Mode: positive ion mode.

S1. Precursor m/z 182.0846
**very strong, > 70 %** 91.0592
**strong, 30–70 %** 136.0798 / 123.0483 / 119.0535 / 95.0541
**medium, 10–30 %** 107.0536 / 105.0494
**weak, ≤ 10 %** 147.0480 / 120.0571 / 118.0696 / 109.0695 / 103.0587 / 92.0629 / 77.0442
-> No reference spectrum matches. Ranked ion formulas (unconfirmed): C6H16NO3S+ (68% of fragment height). If right, neutral C6H15NO3S, [M+H]+. If C6H16NO3S+: assigned ions: 147.0480 C6H11O2S+, 136.0798 C5H14NOS+, 123.0483 C4H11O2S+, 119.0535 C5H11OS+, 118.0696 C5H12NS+, 107.0536 C4H11OS+, 91.0592 C4H11S+. Losses from the precursor: CH2O2 to 136.0798, C2H5NO2 to 107.0536. It comes off at 0.5 min.

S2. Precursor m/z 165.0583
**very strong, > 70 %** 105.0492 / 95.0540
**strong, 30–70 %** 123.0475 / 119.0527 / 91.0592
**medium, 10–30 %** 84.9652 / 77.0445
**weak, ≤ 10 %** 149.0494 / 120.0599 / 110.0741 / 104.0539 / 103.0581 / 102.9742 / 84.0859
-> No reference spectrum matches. Formula: undetermined. Losses from the precursor: C2H2O to 123.0475, CH2O2 to 119.0527, C2H2O3 to 91.0592. It comes off at 0.5 min.

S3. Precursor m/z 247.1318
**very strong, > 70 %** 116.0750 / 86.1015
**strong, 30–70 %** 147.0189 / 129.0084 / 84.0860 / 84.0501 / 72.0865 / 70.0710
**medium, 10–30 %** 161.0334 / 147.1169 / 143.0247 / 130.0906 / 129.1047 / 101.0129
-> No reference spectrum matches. Formula: undetermined. It comes off at 0.6 min.

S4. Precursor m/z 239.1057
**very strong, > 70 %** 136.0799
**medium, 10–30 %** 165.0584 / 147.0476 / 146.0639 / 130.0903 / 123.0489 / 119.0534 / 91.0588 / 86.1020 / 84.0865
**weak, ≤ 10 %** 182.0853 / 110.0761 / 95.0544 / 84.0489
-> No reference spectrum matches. Ranked ion formulas (unconfirmed): C8H19N2O4S+ (39% of fragment height). It comes off at 0.7 min.

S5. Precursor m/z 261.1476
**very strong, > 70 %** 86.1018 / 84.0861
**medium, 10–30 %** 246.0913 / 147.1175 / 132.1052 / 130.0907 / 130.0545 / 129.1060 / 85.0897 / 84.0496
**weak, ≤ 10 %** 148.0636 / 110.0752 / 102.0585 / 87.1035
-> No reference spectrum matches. Formula: undetermined. Losses from the precursor: C5H7NO3 to 132.1052, C5H8O4 to 129.1060. It comes off at 0.7 min.

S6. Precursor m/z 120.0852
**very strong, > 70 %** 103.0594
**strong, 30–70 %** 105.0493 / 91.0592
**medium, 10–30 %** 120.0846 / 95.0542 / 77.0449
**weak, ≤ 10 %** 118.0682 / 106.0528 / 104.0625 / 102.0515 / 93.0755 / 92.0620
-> Ion formula probably C5H14NS+. The call may need more than this one scan. It comes off at 0.7 min.
Fragment ions: 91.0592 C4H11S+ (loss of CH3N); 103.0594 C5H11S+ (loss of NH3); 120.0846 C5H14NS+ (precursor)

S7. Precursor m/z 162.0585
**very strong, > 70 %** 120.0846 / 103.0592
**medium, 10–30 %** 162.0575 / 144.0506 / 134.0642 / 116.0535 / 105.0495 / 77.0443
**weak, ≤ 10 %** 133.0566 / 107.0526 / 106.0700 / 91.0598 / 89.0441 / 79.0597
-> Ion formula probably C6H12NO2S+. A better scan would help confirm this. It comes off at 0.8 min.

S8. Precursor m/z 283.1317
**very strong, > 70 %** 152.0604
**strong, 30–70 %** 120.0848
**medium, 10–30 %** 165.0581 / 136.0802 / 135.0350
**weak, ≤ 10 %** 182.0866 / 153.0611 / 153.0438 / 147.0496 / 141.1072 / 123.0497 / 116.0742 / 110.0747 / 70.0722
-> Ion formula probably C13H19N2O5+. It comes off at 0.8 min.
Fragment ions: 152.0604 C7H8N2O2+•; 165.0581 C12H7N+•
Ranked candidates for C13H18N2O5 [M+H]+: Thr-Tyr, CC(O)C(N)C(=O)NC(Cc1ccc(O)cc1)C(=O)O 22%; something else 78%

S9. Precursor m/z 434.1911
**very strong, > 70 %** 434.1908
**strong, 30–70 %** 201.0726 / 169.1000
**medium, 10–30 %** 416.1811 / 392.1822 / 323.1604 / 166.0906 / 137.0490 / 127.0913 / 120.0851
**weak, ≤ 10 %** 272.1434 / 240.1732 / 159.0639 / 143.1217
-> Likely formula C17H31N5O4S2 ([M+H]+, ion C17H32N5O4S2+). A better scan would help confirm this. It comes off at 0.9 min.
Fragment ions: 120.0851 C5H14NS+; 137.0490 C7H7NO2+•; 166.0906 C6H16NO2S+; 169.1000 C8H13N2O2+; 240.1732 C12H22N3O2+; 323.1604 C12H27N4O2S2+; 392.1822 C15H30N5O3S2+ (loss of C2H2O); 416.1811 C17H30N5O3S2+ (loss of H2O); 434.1908 C17H32N5O4S2+ (precursor)

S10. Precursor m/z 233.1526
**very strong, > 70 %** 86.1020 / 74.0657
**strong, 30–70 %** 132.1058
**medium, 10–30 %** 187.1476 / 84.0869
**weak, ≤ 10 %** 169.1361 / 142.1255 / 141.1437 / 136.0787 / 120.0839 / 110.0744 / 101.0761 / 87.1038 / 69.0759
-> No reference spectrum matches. Formula: undetermined. Losses from the precursor: CH2O2 to 187.1476. It comes off at 0.9 min.

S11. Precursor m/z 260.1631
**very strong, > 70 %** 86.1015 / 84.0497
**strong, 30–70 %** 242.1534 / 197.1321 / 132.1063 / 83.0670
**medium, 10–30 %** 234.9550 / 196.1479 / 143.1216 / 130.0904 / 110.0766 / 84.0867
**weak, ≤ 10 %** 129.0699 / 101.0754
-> Ion formula probably C11H22N3O4+. A better scan would help confirm this. Much of the strong signal is not assigned to this ion. It comes off at 1.0 min.

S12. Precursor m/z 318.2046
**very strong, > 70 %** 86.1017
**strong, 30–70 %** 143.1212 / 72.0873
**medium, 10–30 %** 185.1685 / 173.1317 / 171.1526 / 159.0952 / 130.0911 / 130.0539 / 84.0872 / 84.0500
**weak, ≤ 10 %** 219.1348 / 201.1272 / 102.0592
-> Ion formula probably C14H28N3O5+. A better scan would help confirm this. Much of the strong signal is not assigned to this ion. It comes off at 1.1 min.

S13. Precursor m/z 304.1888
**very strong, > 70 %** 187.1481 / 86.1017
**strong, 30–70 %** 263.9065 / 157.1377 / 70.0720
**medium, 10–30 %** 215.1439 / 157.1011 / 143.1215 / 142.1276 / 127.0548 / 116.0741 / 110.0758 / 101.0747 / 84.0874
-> Likely formula C13H25N3O5 ([M+H]+, ion C13H26N3O5+). Much of the strong signal is not assigned to this ion. It comes off at 1.2 min.

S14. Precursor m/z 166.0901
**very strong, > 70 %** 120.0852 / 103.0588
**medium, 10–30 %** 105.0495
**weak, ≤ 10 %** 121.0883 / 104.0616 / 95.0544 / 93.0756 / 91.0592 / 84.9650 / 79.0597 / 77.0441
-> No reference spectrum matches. Ranked ion formulas (unconfirmed): C6H16NO2S+ (51% of fragment height). If right, neutral C6H15NO2S, [M+H]+. If C6H16NO2S+: fragment formulas: 120.0852 C5H14NS+, 103.0588 C5H11S+, 91.0592 C4H11S+. Losses from the precursor: CH2O2 to 120.0852. It comes off at 1.2 min.

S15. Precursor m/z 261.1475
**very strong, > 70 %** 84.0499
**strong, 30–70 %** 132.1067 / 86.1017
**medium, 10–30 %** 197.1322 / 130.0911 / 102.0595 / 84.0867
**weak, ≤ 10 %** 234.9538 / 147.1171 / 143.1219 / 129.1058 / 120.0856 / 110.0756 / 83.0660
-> Ion formula probably C11H21N2O5+. A better scan would help confirm this. Much of the strong signal is not assigned to this ion. It comes off at 1.2 min.

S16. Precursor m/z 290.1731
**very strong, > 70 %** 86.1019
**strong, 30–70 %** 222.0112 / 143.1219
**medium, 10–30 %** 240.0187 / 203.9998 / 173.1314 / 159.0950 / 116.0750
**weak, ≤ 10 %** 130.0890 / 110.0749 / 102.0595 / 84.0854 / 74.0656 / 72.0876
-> Ion formula probably C12H24N3O5+. A better scan would help confirm this. Much of the strong signal is not assigned to this ion. It comes off at 1.3 min.

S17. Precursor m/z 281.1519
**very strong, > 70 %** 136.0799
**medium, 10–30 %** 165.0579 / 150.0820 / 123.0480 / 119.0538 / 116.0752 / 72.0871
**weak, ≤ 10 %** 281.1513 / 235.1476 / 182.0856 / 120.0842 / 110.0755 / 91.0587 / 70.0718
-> Ion formula probably C14H21N2O4+. Much of the strong signal is not assigned to this ion. It comes off at 1.3 min.

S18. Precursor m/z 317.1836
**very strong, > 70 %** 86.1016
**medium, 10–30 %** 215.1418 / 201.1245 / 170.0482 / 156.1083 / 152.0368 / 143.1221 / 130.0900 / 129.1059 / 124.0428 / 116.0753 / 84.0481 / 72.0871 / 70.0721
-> Ion formula probably C13H25N4O5+. The call may need more than this one scan. Much of the strong signal is not assigned to this ion. It comes off at 1.3 min.

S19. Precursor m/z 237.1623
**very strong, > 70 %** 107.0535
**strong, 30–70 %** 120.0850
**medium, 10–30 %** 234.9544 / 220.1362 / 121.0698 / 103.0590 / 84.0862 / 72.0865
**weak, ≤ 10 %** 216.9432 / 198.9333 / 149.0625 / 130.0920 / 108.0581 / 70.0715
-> Ion formula probably C13H21N2O2+. The call may need more than this one scan. Much of the strong signal is not assigned to this ion. It comes off at 1.4 min.

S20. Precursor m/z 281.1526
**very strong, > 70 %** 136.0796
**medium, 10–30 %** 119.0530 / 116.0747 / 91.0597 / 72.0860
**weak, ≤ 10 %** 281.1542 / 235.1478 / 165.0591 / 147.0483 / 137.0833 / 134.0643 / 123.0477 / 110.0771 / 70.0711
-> Likely formula C14H20N2O4 ([M+H]+, ion C14H21N2O4+). Much of the strong signal is not assigned to this ion. It comes off at 1.4 min.

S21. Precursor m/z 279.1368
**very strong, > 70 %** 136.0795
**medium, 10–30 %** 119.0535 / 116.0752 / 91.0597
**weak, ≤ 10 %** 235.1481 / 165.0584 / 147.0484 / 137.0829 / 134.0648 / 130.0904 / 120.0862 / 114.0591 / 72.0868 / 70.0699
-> Ion formula probably C14H19N2O4+. A better scan would help confirm this. Much of the strong signal is not assigned to this ion. It comes off at 1.5 min.

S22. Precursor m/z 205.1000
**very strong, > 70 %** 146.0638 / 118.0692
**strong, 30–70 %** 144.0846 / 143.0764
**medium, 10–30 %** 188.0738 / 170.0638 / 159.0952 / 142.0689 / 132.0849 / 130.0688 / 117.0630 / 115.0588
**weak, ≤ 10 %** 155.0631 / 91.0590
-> Likely formula C11H12N2O2 ([M+H]+, ion C11H13N2O2+). Much of the strong signal is not assigned to this ion. It comes off at 1.5 min.

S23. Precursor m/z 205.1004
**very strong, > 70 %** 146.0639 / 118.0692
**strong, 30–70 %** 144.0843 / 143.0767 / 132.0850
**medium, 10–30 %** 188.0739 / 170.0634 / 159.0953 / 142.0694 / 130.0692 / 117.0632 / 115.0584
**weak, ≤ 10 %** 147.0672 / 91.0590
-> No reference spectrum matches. Formula: undetermined. Losses from the precursor: NH3 to 188.0739, H2O + NH3 to 170.0634, CH2O2 to 159.0953, C2H5NO2 to 130.0692. It comes off at 1.5 min.

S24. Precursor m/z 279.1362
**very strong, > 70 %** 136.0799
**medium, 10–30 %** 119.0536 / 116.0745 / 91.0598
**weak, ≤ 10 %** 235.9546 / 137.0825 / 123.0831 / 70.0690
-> Ion formula probably C14H19N2O4+. A better scan would help confirm this. Much of the strong signal is not assigned to this ion. It comes off at 1.6 min.

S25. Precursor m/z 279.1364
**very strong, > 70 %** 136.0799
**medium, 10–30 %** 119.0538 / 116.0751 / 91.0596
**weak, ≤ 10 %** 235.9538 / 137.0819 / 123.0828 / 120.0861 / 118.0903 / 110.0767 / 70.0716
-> Ion formula probably C14H19N2O4+. A better scan would help confirm this. Much of the strong signal is not assigned to this ion. It comes off at 1.6 min.

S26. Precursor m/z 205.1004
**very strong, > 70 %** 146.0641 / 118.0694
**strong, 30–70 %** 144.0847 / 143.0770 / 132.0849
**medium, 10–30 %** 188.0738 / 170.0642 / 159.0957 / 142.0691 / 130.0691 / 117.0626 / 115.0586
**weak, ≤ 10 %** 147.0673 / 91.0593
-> Likely formula C11H12N2O2 ([M+H]+, ion C11H13N2O2+). Much of the strong signal is not assigned to this ion. It comes off at 1.6 min.

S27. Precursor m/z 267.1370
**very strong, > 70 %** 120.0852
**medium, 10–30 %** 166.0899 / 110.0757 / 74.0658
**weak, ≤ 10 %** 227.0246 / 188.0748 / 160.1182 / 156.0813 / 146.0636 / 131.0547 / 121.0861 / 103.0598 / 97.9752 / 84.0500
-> Ion formula probably C13H19N2O4+. A better scan would help confirm this. Much of the strong signal is not assigned to this ion. It comes off at 1.8 min.

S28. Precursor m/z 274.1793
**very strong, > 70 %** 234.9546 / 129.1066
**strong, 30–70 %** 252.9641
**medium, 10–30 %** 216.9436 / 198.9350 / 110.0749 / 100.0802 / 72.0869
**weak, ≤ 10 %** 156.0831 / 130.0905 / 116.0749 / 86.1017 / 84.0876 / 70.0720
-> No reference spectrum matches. Formula: undetermined. It comes off at 1.8 min.

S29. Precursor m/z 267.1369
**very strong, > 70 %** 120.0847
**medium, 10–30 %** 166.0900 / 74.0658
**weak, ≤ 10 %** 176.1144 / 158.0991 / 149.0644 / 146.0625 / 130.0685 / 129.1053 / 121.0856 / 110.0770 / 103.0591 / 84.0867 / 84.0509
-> Ion formula probably C13H19N2O4+. A better scan would help confirm this. Much of the strong signal is not assigned to this ion. It comes off at 1.8 min.

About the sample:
Species: Mus musculus
Instrument: impact
Sample: health: Chagas disease (infected); latitude and longitude as deposited: 32.84 N, 117.26 W; time: day 0 post-infection; material: feces; treatment: Trypanosoma cruzi infection (CL+Luc); infection phase: pre; method: LC-MS C18 positive ESI, maXis Impact; extract: 50% methanol
Keywords: Chagas, fecal, Trypanosoma cruzi
